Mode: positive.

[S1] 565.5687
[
565.570;6 "precursor"
327.341;16
311.313;24
310.311;100 "C20H40NO+"
309.327;16 "C20H41N2+"
300.312;6
299.307;18 "C18H39N2O+"
283.283;30
282.280;97 "C18H36NO+"
281.294;18 "C18H37N2+"
]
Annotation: Likely N-[2-(hexadecanoylamino)ethyl]octadecanamide, CCCCCCCCCCCCCCCCCC(=O)NCCNC(=O)CCCCCCCCCCCCCCC or a close isomer (C36H72N2O2, [M+H]+). Likely class: Fatty Acyls. Confidence 0.73. Retention time: 614 s.
Possible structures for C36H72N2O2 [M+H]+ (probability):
- N-[2-(hexadecanoylamino)ethyl]octadecanamide, CCCCCCCCCCCCCCCCCC(=O)NCCNC(=O)CCCCCCCCCCCCCCC: 73%
- other: 27%

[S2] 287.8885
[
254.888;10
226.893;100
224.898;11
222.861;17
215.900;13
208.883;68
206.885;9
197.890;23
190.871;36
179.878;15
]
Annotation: Reads as inorganic or metal-containing ion. Confidence 0.80. Retention time: 799 s.

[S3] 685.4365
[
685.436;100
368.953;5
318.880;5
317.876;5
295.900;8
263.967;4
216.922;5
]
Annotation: Ion formula C42H63NaO4P+; adduct and structure open. This ion alone may not settle the call. Retention time: 702 s.

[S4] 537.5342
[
300.307;5
299.303;20 "C18H39N2O+"
283.282;21
282.279;100 "C18H36NO+"
281.296;14 "C18H37N2+"
]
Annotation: [M+H]+ of C34H68N2O2; a weak lead is N-[2-(hexadecanoylamino)ethyl]hexadecanamide, CCCCCCCCCCCCCCCC(=O)NCCNC(=O)CCCCCCCCCCCCCCC or something close to it. Likely class: Fatty Acyls. Confidence 0.68. Retention time: 716 s.
Possible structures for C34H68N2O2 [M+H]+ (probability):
- N-[2-(hexadecanoylamino)ethyl]hexadecanamide, CCCCCCCCCCCCCCCC(=O)NCCNC(=O)CCCCCCCCCCCCCCC: 68%
- other: 32%

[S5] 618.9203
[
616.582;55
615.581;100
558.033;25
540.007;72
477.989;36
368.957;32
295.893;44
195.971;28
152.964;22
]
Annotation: Reads as inorganic or metal-containing ion. Confidence 0.80. Retention time: 756 s.

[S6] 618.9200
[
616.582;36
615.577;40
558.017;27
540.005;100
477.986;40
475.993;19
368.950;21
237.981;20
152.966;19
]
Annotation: Reads as inorganic or metal-containing ion. A better scan would help confirm this. Confidence 0.78. Retention time: 758 s.

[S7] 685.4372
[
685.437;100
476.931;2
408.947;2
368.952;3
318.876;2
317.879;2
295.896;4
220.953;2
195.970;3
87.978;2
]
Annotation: Ion formula C42H63NaO4P+; adduct and structure open. This ion alone may not settle the call. Retention time: 703 s.

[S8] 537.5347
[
299.310;12
283.282;20
282.279;100 "C18H36NO+"
281.295;10 "C18H37N2+"
195.969;8
87.977;5
]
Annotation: [M+H]+ of C34H68N2O2; a weak lead is N-[2-(hexadecanoylamino)ethyl]hexadecanamide, CCCCCCCCCCCCCCCC(=O)NCCNC(=O)CCCCCCCCCCCCCCC or something close to it. Likely class: Fatty Acyls. Confidence 0.67. Retention time: 725 s.
Possible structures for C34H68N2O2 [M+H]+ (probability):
- N-[2-(hexadecanoylamino)ethyl]hexadecanamide, CCCCCCCCCCCCCCCC(=O)NCCNC(=O)CCCCCCCCCCCCCCC: 67%
- other: 33%

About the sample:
MS platform: maXis
Study design: Untargeted LC-MS/MS metabolomics of commercial tea products (green, black, white, oolong, pu'er, matcha), comparing tea brewed in hot water for different times with ethanol-extracted dry tea leaves. Designed as a food metabolomics class project.
Sample metadata: method: C18 RP-UHPLC, maXis Impact HD, ESI positive; run type: blank
Dataset: Sytem wide MS class 2018 Food group 5 tea
